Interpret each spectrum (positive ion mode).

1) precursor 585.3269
strong (>30%): 97.101 [C7H13+] 125.096 [C8H13O+] 189.112 [C9H17O4+] 227.128 [C12H19O4+]
medium (5-30%): 55.055 [C4H7+] 67.055 [C5H7+] 79.054 [C6H7+] 83.086 [C6H11+] 107.085 [C8H11+] 135.080 [C9H11O+] 153.091 [C9H13O2+] 171.101 [C9H15O3+] 245.138 [C12H21O5+] 397.222 [C21H33O7+]
What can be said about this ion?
Best ion formula, uncertain: C30H49O11+. (p = 0.88). RT = 5.6 min

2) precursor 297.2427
strong (>30%): 67.055 [C5H7+] 69.070 [C5H9+] 71.086 [C5H11+] 81.070 [C6H9+] 83.086 [C6H11+] 93.070 [C7H9+] 95.086 [C7H11+] 97.101 [C7H13+] 107.086 [C8H11+] 109.101 [C8H13+] 121.101 [C9H13+] 135.117 [C10H15+] 261.221 [C18H29O+ loss of 2 H2O] 279.232 [C18H31O2+ loss of H2O]
Identity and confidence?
Tentatively the lipid FA 18:1;O2 (C18H34O4, [M+H-H2O]+). (p = 0.54). RT = 5.6 min

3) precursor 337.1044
strong (>30%): 337.105 [precursor]
weak (<5%): 67.054 [C5H7+] 69.070 [C5H9+] 71.086 [C5H11+] 81.070 [C6H9+] 93.070 [C7H9+] 95.085 [C7H11+] 107.085 [C8H11+] 123.080 [C8H11O+] 133.101 [C10H13+] 147.117 [C11H15+] 294.243 295.247 319.225
What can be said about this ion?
Ion C18H18NaO5+, likely [M+Na]+ of C18H18O5; structure open. A better scan would help confirm this. (p = 0.72). RT = 5.6 min

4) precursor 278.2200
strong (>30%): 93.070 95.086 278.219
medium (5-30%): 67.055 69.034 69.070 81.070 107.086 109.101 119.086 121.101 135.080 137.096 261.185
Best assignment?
Best ion formula, uncertain: C18H29O2+. The selected precursor is its M+1 isotope peak. (p = 0.83). RT = 5.6 min

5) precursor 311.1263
strong (>30%): 142.939 [C2H4ClOS2+] 311.126 [precursor]
medium (5-30%): 67.055 [C5H7+] 69.070 [C5H9+] 71.086 [C5H11+] 81.070 [C6H9+] 83.086 [C6H11+] 93.070 [C7H9+] 95.086 [C7H11+] 109.101 [C8H13+] 121.101 [C9H13+] 180.990 [C6H10ClS2+] 293.158 293.211
Annotation?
Best ion formula, uncertain: C14H28ClOS2+. (p = 0.61). RT = 5.7 min

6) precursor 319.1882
strong (>30%): 301.178 [C17H26NaO3+ loss of H2O] 319.188 [precursor]
medium (5-30%): 71.086 [C5H11+] 81.070 [C6H9+] 93.070 [C7H9+] 95.086 [C7H11+] 107.085 [C8H11+] 109.101 [C8H13+] 119.086 [C9H11+] 145.101 [C11H13+] 149.096 [C10H13O+] 151.111 [C10H15O+] 157.102 [C12H13+] 301.212
Best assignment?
Best ion formula, uncertain: C17H28NaO4+. (p = 0.77). RT = 5.7 min

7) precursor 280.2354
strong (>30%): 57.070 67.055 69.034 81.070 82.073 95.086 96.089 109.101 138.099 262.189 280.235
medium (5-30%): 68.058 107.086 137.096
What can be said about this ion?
Ion formula C18H31O2+; adduct and structure open. The selected precursor is its M+1 isotope peak. (p = 0.96). RT = 5.7 min

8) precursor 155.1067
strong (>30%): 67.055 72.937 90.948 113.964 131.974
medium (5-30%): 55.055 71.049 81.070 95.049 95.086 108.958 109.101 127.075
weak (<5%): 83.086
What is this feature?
Ion C9H15O2+, likely [M+H]+ of C9H14O2; structure open. Some main peaks are unassigned, so the spectrum may be mixed. RT = 5.7 min

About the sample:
Source given for the study: environmental samples
MS platform: Q Exactive
Method: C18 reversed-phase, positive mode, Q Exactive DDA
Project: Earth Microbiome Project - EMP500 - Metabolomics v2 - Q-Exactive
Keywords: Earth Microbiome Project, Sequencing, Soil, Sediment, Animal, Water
